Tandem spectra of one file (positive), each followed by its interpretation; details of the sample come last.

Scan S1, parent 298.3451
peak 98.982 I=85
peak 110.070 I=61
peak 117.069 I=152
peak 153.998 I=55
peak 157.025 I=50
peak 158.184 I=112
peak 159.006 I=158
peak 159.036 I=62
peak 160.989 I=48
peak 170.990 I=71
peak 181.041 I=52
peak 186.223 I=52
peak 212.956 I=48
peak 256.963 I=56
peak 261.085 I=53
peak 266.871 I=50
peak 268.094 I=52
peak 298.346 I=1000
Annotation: Composition C20H44N+; not identified further. This scan alone may not settle the call. Observed at 6.4 min.

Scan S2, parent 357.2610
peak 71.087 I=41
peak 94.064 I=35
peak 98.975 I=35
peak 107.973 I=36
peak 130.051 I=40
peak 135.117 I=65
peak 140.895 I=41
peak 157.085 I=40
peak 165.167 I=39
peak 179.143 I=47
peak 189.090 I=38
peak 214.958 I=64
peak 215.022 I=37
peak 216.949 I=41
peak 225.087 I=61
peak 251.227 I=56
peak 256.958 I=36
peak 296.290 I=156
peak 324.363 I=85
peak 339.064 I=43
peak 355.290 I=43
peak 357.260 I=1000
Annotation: Ion formula probably C20H37O5+. This scan alone may not settle the call. Observed at 6.7 min.

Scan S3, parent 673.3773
peak 98.978 I=66
peak 129.055 I=75 C6H9O3+
peak 158.096 I=49
peak 169.042 I=43
peak 185.096 I=52 C13H13O+
peak 203.103 I=43 C11H16NaO2+
peak 211.127 I=86
peak 254.044 I=46
peak 287.088 I=45
peak 288.204 I=43
peak 288.998 I=56
peak 314.865 I=43
peak 315.106 I=444
peak 332.079 I=47
peak 345.272 I=45
peak 381.264 I=369 C22H37O5+
peak 382.262 I=114
peak 503.245 I=110
peak 504.255 I=49
peak 527.318 I=77 C26H48NaO9+
peak 567.284 I=51
peak 673.376 I=1000 precursor
Annotation: Ion formula probably C32H58NaO13+. Class: Fatty Acyls. Observed at 6.8 min.
Candidates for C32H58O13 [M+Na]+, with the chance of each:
- Rha-Rha-C10-C10, CCCCCCCC(CC(=O)O)OC(=O)CC(CCCCCCC)OC1OC(C)C(O)C(O)C1OC1OC(C)C(O)C(O)C1O, p=40%
- CCCCCC(C)C(CC(=O)O)OC(=O)CC(OC1OC(C)C(O)C(O)C1OC1OC(C)C(O)C(O)C1O)C(C)CCCCC, p=5%
- CCCCCCCC(CC(=O)O)OC(=O)CC(CCCCCCC)OC1OC(C)C(O)C(OC2OC(C)C(O)C(O)C2O)C1O, p=5%
- other, p=50%

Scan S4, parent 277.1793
peak 84.082 I=84
peak 117.069 I=60 C9H9+
peak 118.917 I=55
peak 119.089 I=72
peak 133.066 I=55
peak 144.082 I=49
peak 156.897 I=75
peak 159.081 I=200 C11H11O+
peak 159.118 I=226
peak 173.136 I=51
peak 177.089 I=53 C11H13O2+
peak 179.105 I=305 C11H15O2+
peak 180.111 I=135
peak 183.122 I=56
peak 200.156 I=62
peak 201.162 I=49 C15H21+
peak 219.141 I=155
peak 221.117 I=179 C13H17O3+
peak 222.121 I=52
peak 235.168 I=1000 C15H23O2+
peak 236.173 I=80
peak 277.179 I=232 precursor
Annotation: Ion C17H25O3+, likely [M+H]+ of C17H24O3; structure open. Observed at 7.0 min.
Candidates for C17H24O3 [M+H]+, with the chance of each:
- C=C1C(C2C(CCC(C)=O)C2(C)C)=CCC1OC(C)=O, p=15%
- other, p=85%

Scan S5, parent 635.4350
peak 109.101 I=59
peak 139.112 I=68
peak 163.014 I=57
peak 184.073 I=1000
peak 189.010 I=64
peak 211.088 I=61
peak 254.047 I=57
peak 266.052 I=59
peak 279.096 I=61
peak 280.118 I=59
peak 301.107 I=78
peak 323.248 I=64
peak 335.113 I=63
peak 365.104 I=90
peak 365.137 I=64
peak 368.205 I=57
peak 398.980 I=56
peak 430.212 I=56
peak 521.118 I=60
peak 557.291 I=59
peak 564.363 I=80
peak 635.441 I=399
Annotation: Not annotated. Observed at 7.1 min.

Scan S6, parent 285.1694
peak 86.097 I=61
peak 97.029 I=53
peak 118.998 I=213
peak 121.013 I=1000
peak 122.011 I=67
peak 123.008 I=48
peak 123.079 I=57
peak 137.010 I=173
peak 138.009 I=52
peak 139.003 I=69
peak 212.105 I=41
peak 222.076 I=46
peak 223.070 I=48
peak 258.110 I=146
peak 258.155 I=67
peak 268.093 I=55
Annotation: No annotation. Observed at 7.1 min.

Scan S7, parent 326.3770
peak 85.101 I=5
peak 184.205 I=14 C12H26N+
peak 186.221 I=236 C12H28N+
peak 187.226 I=24
peak 326.377 I=1000 precursor
Annotation: [M]+ of C22H48N; probably Didecyl-dimethylammonium, CCCCCCCCCC[N+](C)(C)CCCCCCCCCC or a near isomer. Class: Organonitrogen compounds. Observed at 7.2 min.
Candidates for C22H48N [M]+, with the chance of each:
- Didecyl-dimethylammonium, CCCCCCCCCC[N+](C)(C)CCCCCCCCCC, p=81%
- other, p=19%

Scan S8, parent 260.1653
peak 95.061 I=55
peak 133.085 I=48
peak 145.058 I=50
peak 146.065 I=91
peak 175.062 I=410
peak 176.066 I=145
peak 188.070 I=164 C11H10NO2+
peak 233.080 I=48
peak 253.899 I=50
peak 260.165 I=1000 precursor
Annotation: Tentatively 2-heptyl-3-hydroxy-4(1H)-Quinolone, CCCCCCCc1nc2ccccc2c(O)c1O (C16H21NO2, [M+H]+). This scan alone may not settle the call. Observed at 8.4 min.
Candidates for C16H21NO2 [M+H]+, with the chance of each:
- 2-heptyl-3-hydroxy-4(1H)-Quinolone, CCCCCCCc1nc2ccccc2c(O)c1O, p=65%
- other, p=35%

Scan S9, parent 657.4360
peak 159.080 I=46 C11H11O+
peak 161.083 I=77
peak 163.114 I=110
peak 184.074 I=62
peak 205.122 I=55 C13H17O2+
peak 219.175 I=182 C15H23O+
peak 267.123 I=1000 C14H19O5+
peak 268.126 I=195
peak 323.185 I=779 C18H27O5+
peak 324.189 I=253
peak 379.250 I=117
peak 415.174 I=379 C23H27O7+
peak 416.178 I=72
peak 433.188 I=137 C23H29O8+
peak 434.191 I=88
peak 471.240 I=236 C27H35O7+
peak 472.243 I=83
peak 489.242 I=68
peak 490.254 I=72
peak 527.299 I=207 C31H43O7+
peak 528.305 I=110
peak 584.363 I=49
Annotation: Tentatively CC(C)(C)c1cc(CCC(=O)OCC(CO)(CO)COC(=O)CCc2cc(C(C)(C)C)c(O)c(C(C)(C)C)c2)cc(C(C)(C)C)c1O (C39H60O8, [M+H]+). Class: Benzene and substituted derivatives. Observed at 8.5 min.
Candidates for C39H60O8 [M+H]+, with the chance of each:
- CC(C)(C)c1cc(CCC(=O)OCC(CO)(CO)COC(=O)CCc2cc(C(C)(C)C)c(O)c(C(C)(C)C)c2)cc(C(C)(C)C)c1O, p=63%
- CC(C)(C)c1cc(CCC(=O)OCC(C)(COC(=O)CCc2cc(C(C)(C)C)c(O)c(C(C)(C)C)c2)C(O)O)cc(C(C)(C)C)c1O, p=7%
- other, p=30%

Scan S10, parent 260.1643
peak 98.973 I=112
peak 121.092 I=72
peak 142.945 I=52
peak 147.076 I=90
peak 149.099 I=65
peak 163.092 I=57
peak 165.123 I=49
peak 175.063 I=397
peak 176.071 I=132 C10H10NO2+
peak 189.078 I=125
peak 260.164 I=1000 precursor
Annotation: Ion C16H22NO2+, likely [M+H]+ of C16H21NO2; structure open. Observed at 8.7 min.
Candidates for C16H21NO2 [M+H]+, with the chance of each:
- 2-heptyl-3-hydroxy-4(1H)-Quinolone, CCCCCCCc1nc2ccccc2c(O)c1O, p=50%
- other, p=50%

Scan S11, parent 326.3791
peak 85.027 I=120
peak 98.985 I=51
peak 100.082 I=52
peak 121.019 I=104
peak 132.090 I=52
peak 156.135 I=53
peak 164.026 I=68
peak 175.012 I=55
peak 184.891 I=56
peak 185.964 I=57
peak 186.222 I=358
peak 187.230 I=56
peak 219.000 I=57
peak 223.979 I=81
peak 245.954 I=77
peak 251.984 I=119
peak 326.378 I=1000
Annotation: [M]+ of C22H48N; a weak lead is Didecyl-dimethylammonium, CCCCCCCCCC[N+](C)(C)CCCCCCCCCC or something close to it. Observed at 8.8 min.

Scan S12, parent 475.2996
peak 137.132 I=46 C10H17+
peak 147.124 I=63
peak 159.078 I=44
peak 210.079 I=47
peak 212.130 I=54
peak 221.114 I=61
peak 232.102 I=52
peak 251.047 I=717
peak 252.051 I=60
peak 253.049 I=61
peak 307.109 I=1000 C16H20O4P+
peak 308.114 I=146
peak 309.129 I=45
peak 323.163 I=46
peak 341.230 I=62
peak 363.172 I=842 C20H28O4P+
peak 364.177 I=244
peak 364.215 I=45
peak 379.280 I=49
peak 419.229 I=112
peak 420.243 I=90
peak 473.775 I=60
Annotation: Ion C28H44O4P+, likely [M+H]+ of C28H43O4P; structure open. Class: Organic phosphoric acids and derivatives. Observed at 9.2 min.
Candidates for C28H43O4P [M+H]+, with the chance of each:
- bis(2,4-ditert-butylphenyl) hydrogen phosphate, CC(C)(C)c1ccc(OP(=O)(O)Oc2ccc(C(C)(C)C)cc2C(C)(C)C)c(C(C)(C)C)c1, p=30%
- bis(2,6-ditert-butylphenyl) hydrogen phosphate, CC(C)(C)c1cccc(C(C)(C)C)c1OP(=O)(O)Oc1c(C(C)(C)C)cccc1C(C)(C)C, p=7%
- CC(C)(C)CC(C)(C)c1ccc(OP(=O)(O)Oc2ccc(C(C)(C)CC(C)(C)C)cc2)cc1, p=4%
- bis(3,5-ditert-butylphenyl) hydrogen phosphate, CC(C)(C)c1cc(OP(=O)(O)Oc2cc(C(C)(C)C)cc(C(C)(C)C)c2)cc(C(C)(C)C)c1, p=3%
- other, p=56%

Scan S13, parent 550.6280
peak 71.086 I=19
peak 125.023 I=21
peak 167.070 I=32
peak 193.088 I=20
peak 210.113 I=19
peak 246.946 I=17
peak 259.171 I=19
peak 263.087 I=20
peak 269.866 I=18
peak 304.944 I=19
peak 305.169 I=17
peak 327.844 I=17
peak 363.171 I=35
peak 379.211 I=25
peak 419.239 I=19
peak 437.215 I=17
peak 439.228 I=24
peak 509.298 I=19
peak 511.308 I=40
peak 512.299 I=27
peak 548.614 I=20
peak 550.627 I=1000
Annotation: Ion formula probably C38H80N+. Observed at 9.5 min.

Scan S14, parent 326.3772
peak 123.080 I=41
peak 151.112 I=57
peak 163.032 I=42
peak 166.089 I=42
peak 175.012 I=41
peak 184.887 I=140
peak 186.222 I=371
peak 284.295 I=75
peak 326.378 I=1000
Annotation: [M]+ of C22H48N; a weak lead is Didecyl-dimethylammonium, CCCCCCCCCC[N+](C)(C)CCCCCCCCCC or something close to it. Observed at 9.5 min.

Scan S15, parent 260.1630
peak 80.948 I=58
peak 93.059 I=42
peak 111.080 I=48 C7H11O+
peak 144.076 I=48
peak 146.057 I=46
peak 174.053 I=40
peak 175.062 I=337
peak 176.070 I=63 C10H10NO2+
peak 181.078 I=49
peak 188.063 I=41
peak 203.115 I=48
peak 260.164 I=1000 precursor
Annotation: Tentatively 2-heptyl-3-hydroxy-4(1H)-Quinolone, CCCCCCCc1nc2ccccc2c(O)c1O (C16H21NO2, [M+H]+). Class: Quinolines and derivatives. Observed at 9.7 min.
Candidates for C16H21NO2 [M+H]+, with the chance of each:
- 2-heptyl-3-hydroxy-4(1H)-Quinolone, CCCCCCCc1nc2ccccc2c(O)c1O, p=66%
- other, p=34%

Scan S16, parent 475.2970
peak 124.048 I=35
peak 143.061 I=42
peak 153.055 I=69
peak 175.013 I=61
peak 203.093 I=34
peak 232.062 I=88
peak 234.082 I=36
peak 239.126 I=41
peak 251.047 I=676
peak 252.049 I=122
peak 307.108 I=1000 C16H20O4P+
peak 308.114 I=323
peak 320.181 I=37
peak 363.171 I=872 C20H28O4P+
peak 364.175 I=220
peak 365.176 I=49
peak 401.221 I=39
peak 419.235 I=135 C24H36O4P+
peak 421.241 I=43
peak 433.296 I=48
peak 473.370 I=35
peak 473.401 I=59
Annotation: Ion C28H44O4P+, likely [M+H]+ of C28H43O4P; structure open. Class: Organic phosphoric acids and derivatives. Observed at 9.7 min.
Candidates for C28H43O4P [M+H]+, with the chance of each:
- bis(2,4-ditert-butylphenyl) hydrogen phosphate, CC(C)(C)c1ccc(OP(=O)(O)Oc2ccc(C(C)(C)C)cc2C(C)(C)C)c(C(C)(C)C)c1, p=30%
- bis(2,6-ditert-butylphenyl) hydrogen phosphate, CC(C)(C)c1cccc(C(C)(C)C)c1OP(=O)(O)Oc1c(C(C)(C)C)cccc1C(C)(C)C, p=7%
- CC(C)(C)CC(C)(C)c1ccc(OP(=O)(O)Oc2ccc(C(C)(C)CC(C)(C)C)cc2)cc1, p=4%
- bis(3,5-ditert-butylphenyl) hydrogen phosphate, CC(C)(C)c1cc(OP(=O)(O)Oc2cc(C(C)(C)C)cc(C(C)(C)C)c2)cc(C(C)(C)C)c1, p=3%
- other, p=56%

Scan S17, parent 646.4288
peak 157.085 I=39 C8H13O3+
peak 159.078 I=36 C9H12NaO+
peak 223.092 I=37
peak 232.061 I=39 C12H10NO4+
peak 234.151 I=84
peak 245.097 I=48 C18H13O+
peak 262.144 I=106 C15H20NO3+
peak 280.154 I=47
peak 330.214 I=37
peak 362.155 I=48 C17H25NNaO6+
peak 472.272 I=35
peak 474.287 I=96
peak 507.367 I=45
peak 523.908 I=49
peak 526.393 I=38
peak 527.400 I=38
peak 534.302 I=71 C27H45NNaO8+
peak 543.891 I=48
peak 586.411 I=158
peak 587.408 I=48
peak 609.022 I=44
peak 646.430 I=1000 precursor
Annotation: Ion C35H61NNaO8+, likely [M+Na]+ of C35H61NO8; structure open. This scan alone may not settle the call. Observed at 9.8 min.

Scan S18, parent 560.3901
peak 118.091 I=32
peak 149.064 I=31
peak 163.116 I=36
peak 190.121 I=65
peak 218.115 I=61 C11H17NNaO2+
peak 232.061 I=48
peak 236.130 I=171 C13H18NO3+
peak 254.135 I=101 C11H21NNaO4+
peak 276.125 I=46
peak 306.171 I=30 C17H24NO4+
peak 375.168 I=28
peak 386.235 I=28
peak 388.244 I=185 C21H35NNaO4+
peak 448.266 I=160 C23H39NNaO6+
peak 449.278 I=36
peak 498.353 I=40
peak 500.371 I=235 C29H51NNaO4+
peak 501.370 I=107
peak 519.260 I=421
peak 520.265 I=177
peak 521.268 I=44
peak 560.391 I=1000 precursor
Annotation: Ion C31H55NNaO6+, likely [M+Na]+ of C31H55NO6; structure open. This scan alone may not settle the call. Observed at 9.8 min.

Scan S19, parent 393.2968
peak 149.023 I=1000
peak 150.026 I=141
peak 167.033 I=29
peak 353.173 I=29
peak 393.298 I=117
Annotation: Ion C22H42NaO4+, likely [M+Na]+ of C22H42O4; structure open. Observed at 9.8 min.

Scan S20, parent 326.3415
peak 86.102 I=26
peak 98.984 I=15
peak 102.091 I=57 C5H12NO+
peak 104.992 I=18
peak 107.089 I=31
peak 157.098 I=16
peak 168.174 I=51 C11H22N+
peak 172.206 I=130 C11H26N+
peak 184.205 I=21 C12H26N+
peak 184.879 I=19
peak 186.185 I=220 C11H24NO+
peak 186.220 I=80 C12H28N+
peak 187.189 I=68
peak 187.229 I=20
peak 192.078 I=22
peak 210.080 I=21
peak 214.220 I=18
peak 227.085 I=17
peak 228.229 I=19
peak 242.250 I=18
peak 283.151 I=18
peak 326.342 I=1000 precursor
Annotation: Ion formula probably C21H44NO+. This scan alone may not settle the call. Observed at 10.0 min.

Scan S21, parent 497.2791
peak 95.050 I=18 C6H7O+
peak 123.081 I=9
peak 151.157 I=13
peak 193.088 I=10
peak 232.071 I=10
peak 235.049 I=23
peak 293.114 I=9
peak 307.074 I=10
peak 309.163 I=13 C16H25N2O2S+
peak 330.098 I=16
peak 349.167 I=10
peak 389.177 I=9
peak 397.194 I=12 C23H29N2O2S+
peak 441.163 I=10
peak 441.218 I=279 C20H33N4O5S+
peak 442.223 I=49
peak 443.223 I=23
peak 455.218 I=10
peak 495.282 I=12
peak 495.338 I=12
peak 495.367 I=13
peak 497.280 I=1000 precursor
Annotation: Ion formula probably C24H41N4O5S+. This scan alone may not settle the call. Observed at 10.1 min.
Candidates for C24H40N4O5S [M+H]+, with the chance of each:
- Cc1c(C)c(S(=O)(=O)NC(N)=NCCCC(N)C(=O)OC(C)(C)C)c(C)c2c1OC(C)(C)CC2, p=35%
- Cc1c(C)c(S(=O)(=O)NC(N)=NCCCCNC(=O)OC(C)(C)C)c(C)c2c1OC(C)(C)CC2, p=4%
- other, p=61%

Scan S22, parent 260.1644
peak 111.044 I=49 C6H7O2+
peak 123.025 I=64
peak 147.063 I=71
peak 148.069 I=47
peak 161.120 I=55
peak 175.063 I=349
peak 176.070 I=78 C10H10NO2+
peak 188.074 I=63
peak 190.085 I=84 C11H12NO2+
peak 205.078 I=54
peak 207.108 I=53
peak 228.098 I=59
peak 236.072 I=48
peak 260.165 I=1000 precursor
Annotation: [M+H]+ of C16H21NO2; probably 2-heptyl-3-hydroxy-4(1H)-Quinolone, CCCCCCCc1nc2ccccc2c(O)c1O or a near isomer. Class: Quinolines and derivatives. Observed at 10.6 min.
Candidates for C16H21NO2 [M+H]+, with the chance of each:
- 2-heptyl-3-hydroxy-4(1H)-Quinolone, CCCCCCCc1nc2ccccc2c(O)c1O, p=44%
- other, p=56%

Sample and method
Instrument: impact
Run type: medium control
Setting: static 24-well plate, 37 C
Medium: SCFM1 artificial sputum medium
Time: 72 h
Study: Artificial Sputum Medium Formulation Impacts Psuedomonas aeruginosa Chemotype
